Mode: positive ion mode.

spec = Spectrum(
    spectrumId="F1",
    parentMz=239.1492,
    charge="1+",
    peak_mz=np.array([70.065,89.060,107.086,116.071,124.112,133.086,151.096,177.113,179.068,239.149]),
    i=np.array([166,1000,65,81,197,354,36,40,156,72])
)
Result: By mass alone: 133.086 C6H13O3+, 124.112 C8H14N+, 116.071 C5H10NO2+, 89.060 C4H9O2+, 70.065 C4H8N+. Elutes at 36 s.

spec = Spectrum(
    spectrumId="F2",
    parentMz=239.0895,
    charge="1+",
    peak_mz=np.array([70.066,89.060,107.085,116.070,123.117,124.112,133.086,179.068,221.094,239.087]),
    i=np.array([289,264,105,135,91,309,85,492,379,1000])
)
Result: Neutral losses: C2H4O2 to 179.068. By mass alone: 133.086 C6H13O3+, 116.070 C5H10NO2+, 107.085 C8H11+, 89.060 C4H9O2+, 70.066 C4H8N+. Elutes at 32 s.

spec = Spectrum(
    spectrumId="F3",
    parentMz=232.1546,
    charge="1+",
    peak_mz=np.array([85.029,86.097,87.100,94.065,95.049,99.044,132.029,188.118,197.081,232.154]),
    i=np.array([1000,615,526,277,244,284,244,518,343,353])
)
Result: Tentative composition C11H22NO4+. Elutes at 38 s.
Possible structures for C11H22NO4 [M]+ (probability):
CCOC(=O)CC(C[N+](C)(C)C)OC(C)=O (in silico) 0.09
not listed 0.91
Annotated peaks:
232.154: C11H22NO4+ (precursor)
132.029: C4H6NO4+
99.044: C5H7O2+
95.049: C6H7O+
94.065: C6H8N+
86.097: C5H12N+
85.029: C4H5O2+

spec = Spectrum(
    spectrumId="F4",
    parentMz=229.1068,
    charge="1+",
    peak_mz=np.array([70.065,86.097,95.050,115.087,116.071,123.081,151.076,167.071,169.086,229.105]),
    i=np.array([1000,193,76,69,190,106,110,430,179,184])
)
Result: Neutral losses: C2H4O2 to 169.086. By mass alone: 169.086 C9H13O3+, 167.071 C9H11O3+, 151.076 C9H11O2+, 95.050 C6H7O+, 86.097 C5H12N+, 70.065 C4H8N+. Elutes at 31 s.

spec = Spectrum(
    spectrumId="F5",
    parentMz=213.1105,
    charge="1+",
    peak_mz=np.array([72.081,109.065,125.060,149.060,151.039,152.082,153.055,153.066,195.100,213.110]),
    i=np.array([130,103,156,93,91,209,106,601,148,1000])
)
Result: Neutral losses: H2O to 195.100. By mass alone: 153.066 C7H9N2O2+, 153.055 C8H9O3+, 152.082 C7H10N3O+, 125.060 C7H9O2+, 109.065 C7H9O+, 72.081 C4H10N+. Elutes at 31 s.

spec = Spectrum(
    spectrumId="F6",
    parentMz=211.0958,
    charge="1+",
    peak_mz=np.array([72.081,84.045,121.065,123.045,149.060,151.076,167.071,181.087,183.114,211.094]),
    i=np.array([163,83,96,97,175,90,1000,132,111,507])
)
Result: By mass alone: 167.071 C9H11O3+, 151.076 C9H11O2+, 121.065 C8H9O+, 72.081 C4H10N+. Elutes at 38 s.

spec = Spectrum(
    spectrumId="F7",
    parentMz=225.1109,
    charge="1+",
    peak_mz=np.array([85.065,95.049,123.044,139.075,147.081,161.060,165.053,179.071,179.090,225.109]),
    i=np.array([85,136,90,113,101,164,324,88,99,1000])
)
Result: By mass alone: 139.075 C8H11O2+, 123.044 C7H7O2+, 95.049 C6H7O+, 85.065 C5H9O+. Elutes at 30 s.

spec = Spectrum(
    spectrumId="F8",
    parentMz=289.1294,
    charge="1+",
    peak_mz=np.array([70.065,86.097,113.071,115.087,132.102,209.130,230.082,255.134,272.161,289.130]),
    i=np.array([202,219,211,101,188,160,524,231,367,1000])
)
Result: Likely formula C14H16N4O3 ([M+H]+, ion C14H17N4O3+). A better scan would help confirm this. Elutes at 35 s.
Annotated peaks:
289.130: C14H17N4O3+ (precursor)
230.082: C13H12NO3+
115.087: C5H11N2O+
113.071: C5H9N2O+
86.097: C5H12N+
70.065: C4H8N+

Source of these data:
Sample origin: Homo sapiens
Acquired on: Q Exactive
Sample metadata: material: skin swab
Title: Pharm vs Control Skin study
